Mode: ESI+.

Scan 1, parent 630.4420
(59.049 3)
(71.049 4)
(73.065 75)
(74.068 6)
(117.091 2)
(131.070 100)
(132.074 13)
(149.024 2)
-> By mass alone: 131.070 C6H11O3+, 73.065 C4H9O+. Ranked ion formulas (unconfirmed): C30H64NO12+ 0.42. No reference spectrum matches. RT 17.1 min.

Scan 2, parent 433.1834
(69.070 4)
(149.023 21) = C8H5O3+
(171.005 23)
(199.094 19) = C8H16NaO4+
(235.096 29) = C13H15O4+
(257.078 100) = C13H14NaO4+
(258.081 4)
(433.183 95) = precursor
-> Ion C21H30NaO8+, likely [M+Na]+ of C21H30O8; structure open. Estimated probability 0.73. RT 17.2 min.

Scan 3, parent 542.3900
(57.033 2)
(59.049 14) = C3H7O+
(75.044 3)
(87.044 12) = C4H7O2+
(89.059 3)
(101.059 6) = C5H9O2+
(103.039 13) = C4H7O3+
(117.091 5) = C6H13O2+
(131.107 8) = C7H15O2+
(143.069 3)
(145.085 2)
(149.023 5) = C8H5O3+
(217.143 100) = C11H21O4+
-> Best ion formula, uncertain: C26H56NO10+. The call may need more than this one scan. Estimated probability 0.76. RT 17.3 min.

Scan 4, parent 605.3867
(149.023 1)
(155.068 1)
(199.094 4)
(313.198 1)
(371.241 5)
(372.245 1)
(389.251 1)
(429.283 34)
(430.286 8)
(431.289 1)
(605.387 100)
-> Formula: undetermined. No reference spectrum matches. RT 18.1 min.

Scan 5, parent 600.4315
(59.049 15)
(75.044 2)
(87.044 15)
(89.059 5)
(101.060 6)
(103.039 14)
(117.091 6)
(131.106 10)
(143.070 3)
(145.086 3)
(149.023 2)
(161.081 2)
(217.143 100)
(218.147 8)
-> By mass alone: 131.106 C7H15O2+, 117.091 C6H13O2+, 103.039 C4H7O3+, 101.060 C5H9O2+, 87.044 C4H7O2+, 59.049 C3H7O+. Formula: undetermined. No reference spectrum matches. RT 18.1 min.

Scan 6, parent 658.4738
(59.049 12) = C3H7O+
(75.044 2)
(87.044 16) = C4H7O2+
(89.059 4)
(101.060 7) = C5H9O2+
(103.039 11) = C4H7O3+
(115.075 2)
(117.091 4)
(131.106 11) = C7H15O2+
(143.070 3)
(145.085 3)
(145.122 2)
(161.081 2)
(217.143 100) = C11H21O4+
-> Best ion formula, uncertain: C32H68NO12+. The call may need more than this one scan. Estimated probability 0.68. RT 18.7 min.
Possible structures for C32H64O12 [M+NH4]+ (probability): CCCCCCCCCCCC(=O)OCCOCCOCCOCCOCCOCCOCCOCCOCCOCCO, p=0.45; other, p=0.55

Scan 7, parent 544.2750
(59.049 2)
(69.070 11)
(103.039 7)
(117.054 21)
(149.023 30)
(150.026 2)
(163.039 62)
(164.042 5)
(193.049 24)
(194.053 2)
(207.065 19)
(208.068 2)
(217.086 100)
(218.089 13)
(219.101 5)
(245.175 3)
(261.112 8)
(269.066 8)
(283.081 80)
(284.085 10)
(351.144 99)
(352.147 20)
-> By mass alone: 117.054 C5H9O3+, 103.039 C4H7O3+, 69.070 C5H9+. Formula: undetermined. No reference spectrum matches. RT 18.7 min.

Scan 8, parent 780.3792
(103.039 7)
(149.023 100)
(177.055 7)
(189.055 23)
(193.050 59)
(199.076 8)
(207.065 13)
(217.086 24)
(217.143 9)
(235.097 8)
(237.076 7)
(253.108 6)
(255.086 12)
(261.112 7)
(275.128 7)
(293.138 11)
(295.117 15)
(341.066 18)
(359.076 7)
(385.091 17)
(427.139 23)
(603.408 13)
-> By mass alone: 103.039 C4H7O3+. Formula: undetermined. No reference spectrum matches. RT 19.5 min.

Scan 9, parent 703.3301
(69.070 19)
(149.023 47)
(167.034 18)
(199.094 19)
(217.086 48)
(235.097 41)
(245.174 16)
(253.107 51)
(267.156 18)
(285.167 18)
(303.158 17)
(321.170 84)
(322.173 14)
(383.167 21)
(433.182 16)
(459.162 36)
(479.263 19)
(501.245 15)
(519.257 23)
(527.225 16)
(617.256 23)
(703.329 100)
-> By mass alone: 69.070 C5H9+. Ranked ion formulas (unconfirmed): C35H52NaO13+ 0.34. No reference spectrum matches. RT 19.8 min.

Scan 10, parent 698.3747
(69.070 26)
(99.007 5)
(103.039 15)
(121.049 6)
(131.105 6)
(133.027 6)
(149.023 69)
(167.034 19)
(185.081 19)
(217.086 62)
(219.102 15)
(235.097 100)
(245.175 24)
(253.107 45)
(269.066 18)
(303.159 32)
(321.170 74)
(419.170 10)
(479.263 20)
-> Ranked ion formulas (unconfirmed): C35H56NO13+ 0.82. The first would be C35H52O13 as [M+NH4]+. Assuming C35H56NO13+: fragments: 479.263 C26H39O8+, 419.170 C22H27O8+, 321.170 C18H25O5+, 303.159 C18H23O4+, 269.066 C12H13O7+, 253.107 C13H17O5+, 245.175 C13H25O4+, 235.097 C13H15O4+, 219.102 C13H15O3+, 217.086 C13H13O3+, 185.081 C9H13O4+, 167.034 C8H7O4+, 149.023 C8H5O3+, 121.049 C4H9O4+, 103.039 C4H7O3+, 99.007 C4H3O3+, 69.070 C5H9+. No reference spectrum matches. RT 19.8 min.

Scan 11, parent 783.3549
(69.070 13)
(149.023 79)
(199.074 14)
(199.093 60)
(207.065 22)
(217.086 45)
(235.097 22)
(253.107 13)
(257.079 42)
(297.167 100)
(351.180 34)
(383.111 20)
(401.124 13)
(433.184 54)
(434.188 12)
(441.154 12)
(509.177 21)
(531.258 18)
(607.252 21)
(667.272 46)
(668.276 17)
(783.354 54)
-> By mass alone: 69.070 C5H9+. Formula: undetermined. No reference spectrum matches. RT 20.4 min.

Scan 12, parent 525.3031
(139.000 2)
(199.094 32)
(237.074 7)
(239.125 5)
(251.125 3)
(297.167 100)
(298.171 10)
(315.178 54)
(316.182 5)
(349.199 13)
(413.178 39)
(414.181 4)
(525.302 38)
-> Formula: undetermined. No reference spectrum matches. RT 20.5 min.

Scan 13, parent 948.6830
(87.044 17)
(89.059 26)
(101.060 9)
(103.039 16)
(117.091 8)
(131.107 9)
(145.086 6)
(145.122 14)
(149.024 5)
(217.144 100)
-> By mass alone: 145.122 C8H17O2+, 145.086 C7H13O3+, 131.107 C7H15O2+, 117.091 C6H13O2+, 103.039 C4H7O3+, 101.060 C5H9O2+, 89.059 C4H9O2+, 87.044 C4H7O2+. Formula: undetermined. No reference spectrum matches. RT 20.6 min.

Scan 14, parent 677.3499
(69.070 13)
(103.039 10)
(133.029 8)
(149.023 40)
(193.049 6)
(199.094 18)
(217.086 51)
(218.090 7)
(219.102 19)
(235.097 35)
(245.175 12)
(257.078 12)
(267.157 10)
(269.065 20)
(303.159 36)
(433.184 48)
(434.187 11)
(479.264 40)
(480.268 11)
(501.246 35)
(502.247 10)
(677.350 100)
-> By mass alone: 103.039 C4H7O3+, 69.070 C5H9+. Formula: undetermined. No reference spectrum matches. RT 20.7 min.

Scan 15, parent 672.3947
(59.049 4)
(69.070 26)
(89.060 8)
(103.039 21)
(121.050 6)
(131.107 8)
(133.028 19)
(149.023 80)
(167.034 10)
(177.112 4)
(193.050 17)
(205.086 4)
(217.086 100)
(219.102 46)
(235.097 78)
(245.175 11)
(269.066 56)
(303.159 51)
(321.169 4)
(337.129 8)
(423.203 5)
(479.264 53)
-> By mass alone: 131.107 C7H15O2+, 121.050 C4H9O4+, 103.039 C4H7O3+, 89.060 C4H9O2+, 69.070 C5H9+. Formula: undetermined. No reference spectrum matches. RT 20.7 min.

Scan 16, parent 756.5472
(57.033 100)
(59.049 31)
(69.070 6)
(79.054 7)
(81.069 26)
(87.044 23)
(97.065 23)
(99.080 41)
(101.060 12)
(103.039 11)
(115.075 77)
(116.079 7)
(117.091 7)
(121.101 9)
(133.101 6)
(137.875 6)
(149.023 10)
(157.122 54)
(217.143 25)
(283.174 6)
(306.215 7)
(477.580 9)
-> Ranked ion formulas (unconfirmed): C38H78NO13+ 0.59. Assuming C38H78NO13+: fragments: 217.143 C11H21O4+, 157.122 C9H17O2+, 149.023 C8H5O3+, 133.101 C10H13+, 121.101 C9H13+, 117.091 C6H13O2+, 115.075 C6H11O2+, 103.039 C4H7O3+, 101.060 C5H9O2+, 99.080 C6H11O+, 97.065 C6H9O+, 87.044 C4H7O2+, 81.069 C6H9+, 79.054 C6H7+, 69.070 C5H9+, 59.049 C3H7O+, 57.033 C3H5O+. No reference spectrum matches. RT 20.8 min.

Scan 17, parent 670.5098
(59.049 8) = C3H7O+
(71.085 5) = C5H11+
(73.065 8) = C4H9O+
(87.044 87) = C4H7O2+
(89.059 100) = C4H9O2+
(103.039 22) = C4H7O3+
(103.075 9) = C5H11O2+
(117.091 24) = C6H13O2+
(131.070 24) = C6H11O3+
(133.086 65) = C6H13O3+
(147.065 12) = C6H11O4+
(154.931 5)
(177.112 10) = C8H17O4+
(203.128 90) = C10H19O4+
(517.673 5)
-> Best ion formula, uncertain: C34H72NO11+. Estimated probability 0.53. RT 21.0 min.

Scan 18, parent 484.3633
(57.070 13) = C4H9+
(59.049 19) = C3H7O+
(71.085 40) = C5H11+
(85.101 33) = C6H13+
(87.044 31) = C4H7O2+
(89.060 10)
(93.069 10) = C7H9+
(103.039 42) = C4H7O3+
(121.065 100) = C8H9O+
(131.107 33) = C7H15O2+
(133.065 11) = C9H9O+
(135.080 24) = C9H11O+
(147.080 31) = C10H11O+
(149.023 11) = C8H5O3+
(149.096 48) = C10H13O+
(163.112 13) = C11H15O+
(165.091 77) = C10H13O2+
(199.094 14)
(203.128 16) = C10H19O4+
(247.205 36) = C17H27O+
(291.232 45) = C19H31O2+
(309.239 14)
-> [M+NH4]+ of C27H46O6; a weak lead is CCCCCCCCCc1ccc(OCCOCCOCCOCC(=O)OC(C)(C)C)cc1 or something close to it. Class: Phenol ethers. Estimated probability 0.50. RT 21.4 min.

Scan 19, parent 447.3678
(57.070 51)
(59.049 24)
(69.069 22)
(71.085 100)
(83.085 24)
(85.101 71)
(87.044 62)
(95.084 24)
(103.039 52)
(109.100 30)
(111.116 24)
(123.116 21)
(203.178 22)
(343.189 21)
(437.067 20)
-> Ranked ion formulas (unconfirmed): C25H51O6+ 0.64. The first would be C25H50O6 as [M+H]+. Assuming C25H51O6+: fragment formulas: 111.116 C8H15+, 103.039 C4H7O3+, 87.044 C4H7O2+, 85.101 C6H13+, 83.085 C6H11+, 71.085 C5H11+, 69.069 C5H9+, 59.049 C3H7O+, 57.070 C4H9+. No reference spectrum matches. RT 21.6 min.

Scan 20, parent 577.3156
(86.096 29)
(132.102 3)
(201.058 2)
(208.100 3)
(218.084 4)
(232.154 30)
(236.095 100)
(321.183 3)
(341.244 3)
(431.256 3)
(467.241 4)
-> By mass alone: 86.096 C5H12N+. Ranked ion formulas (unconfirmed): C27H49N2O9S+ 0.13. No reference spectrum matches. RT 23.1 min.

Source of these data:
Source given for the study: environmental samples
Mass spectrometer: Q Exactive
Preparation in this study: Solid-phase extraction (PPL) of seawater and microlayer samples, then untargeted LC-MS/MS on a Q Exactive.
Material: filter
Extract: solid-phase extraction (PPL)
Setting: seaspray mesocosm
Study: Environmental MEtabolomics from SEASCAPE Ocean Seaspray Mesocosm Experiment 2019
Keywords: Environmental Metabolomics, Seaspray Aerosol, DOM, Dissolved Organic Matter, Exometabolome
